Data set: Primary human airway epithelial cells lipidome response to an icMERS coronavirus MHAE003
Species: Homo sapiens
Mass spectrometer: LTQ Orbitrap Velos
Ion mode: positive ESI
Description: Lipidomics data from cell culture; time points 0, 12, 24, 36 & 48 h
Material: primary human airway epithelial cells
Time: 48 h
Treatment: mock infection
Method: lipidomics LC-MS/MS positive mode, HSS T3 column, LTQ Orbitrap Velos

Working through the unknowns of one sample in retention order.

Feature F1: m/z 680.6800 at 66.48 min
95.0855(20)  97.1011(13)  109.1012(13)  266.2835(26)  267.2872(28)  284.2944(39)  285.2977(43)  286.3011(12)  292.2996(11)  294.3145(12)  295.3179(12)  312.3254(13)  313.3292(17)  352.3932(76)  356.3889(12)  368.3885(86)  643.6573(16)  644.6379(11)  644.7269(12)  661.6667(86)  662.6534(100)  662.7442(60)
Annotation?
Low-mass fragments fit 109.1012 C8H13+, 97.1011 C7H13+, 95.0855 C7H11+.

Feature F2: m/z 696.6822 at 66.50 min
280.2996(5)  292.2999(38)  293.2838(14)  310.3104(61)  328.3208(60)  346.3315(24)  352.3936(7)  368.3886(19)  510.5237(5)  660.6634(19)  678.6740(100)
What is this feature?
Tentatively the lipid Cer 44:0;O3 (C44H89NO4, [M+H]+). Confidence 0.61.
Peaks: m/z 280.2996 C19H38N+ | m/z 292.2999 C20H38N+ | m/z 293.2838 C20H37O+ | m/z 310.3104 C20H40NO+ | m/z 328.3208 C20H42NO2+ | m/z 346.3315 C20H44NO3+ | m/z 352.3936 C24H50N+ | m/z 368.3886 C24H50NO+ | m/z 510.5237 C33H68NO2+ (C11H22O2 lost) | m/z 660.6634 C44H86NO2+ (2 H2O lost) | m/z 678.6740 C44H88NO3+ (H2O lost)

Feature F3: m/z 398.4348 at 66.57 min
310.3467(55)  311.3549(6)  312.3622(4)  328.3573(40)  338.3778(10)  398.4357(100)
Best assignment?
Composition C26H56NO+; not identified further. A better scan would help confirm this. Confidence 0.97.
Possible structures for C26H55NO [M+H]+ (probability): N,N-dibutyloctadecan-1-amine oxide, CCCCCCCCCCCCCCCCCC[N+]([O-])(CCCC)CCCC (6%) | N,N-di(propan-2-yl)icosan-1-amine oxide, CCCCCCCCCCCCCCCCCCCC[N+]([O-])(C(C)C)C(C)C (4%) | not listed (90%)
Peaks: m/z 310.3467 C21H44N+ (C5H12O lost) | m/z 312.3622 C21H46N+ (C5H10O lost) | m/z 328.3573 C21H46NO+ (C5H10 lost) | m/z 338.3778 C23H48N+ (C3H8O lost) | m/z 398.4357 C26H56NO+ (precursor)

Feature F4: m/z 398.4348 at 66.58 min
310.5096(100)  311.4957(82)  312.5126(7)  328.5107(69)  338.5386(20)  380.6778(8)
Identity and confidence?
Ion formula probably C26H56NO+. Much of the strong signal is not assigned to this ion.

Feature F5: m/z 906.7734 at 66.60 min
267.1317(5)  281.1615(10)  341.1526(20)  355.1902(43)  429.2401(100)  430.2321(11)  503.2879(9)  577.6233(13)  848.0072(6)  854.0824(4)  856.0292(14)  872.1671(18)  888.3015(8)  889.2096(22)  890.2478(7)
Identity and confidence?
Reads as siloxane background ion. A better scan would help confirm this. Confidence 0.93.

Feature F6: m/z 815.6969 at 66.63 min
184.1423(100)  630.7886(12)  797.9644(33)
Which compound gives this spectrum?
Ion formula probably C47H96N2O6P+. A better scan would help confirm this. Much of the strong signal is not assigned to this ion.

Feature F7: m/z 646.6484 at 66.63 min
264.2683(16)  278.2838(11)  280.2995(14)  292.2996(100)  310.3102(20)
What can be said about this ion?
Ion formula probably C43H84NO2+. Confidence 0.73.
Peaks: m/z 264.2683 C18H34N+ | m/z 278.2838 C19H36N+ | m/z 280.2995 C19H38N+ | m/z 292.2996 C20H38N+ | m/z 310.3102 C20H40NO+

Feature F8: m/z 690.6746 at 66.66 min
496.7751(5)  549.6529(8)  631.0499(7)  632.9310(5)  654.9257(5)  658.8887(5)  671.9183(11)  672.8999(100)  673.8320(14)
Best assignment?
Ion formula probably C45H88NO3+. A better scan would help confirm this.
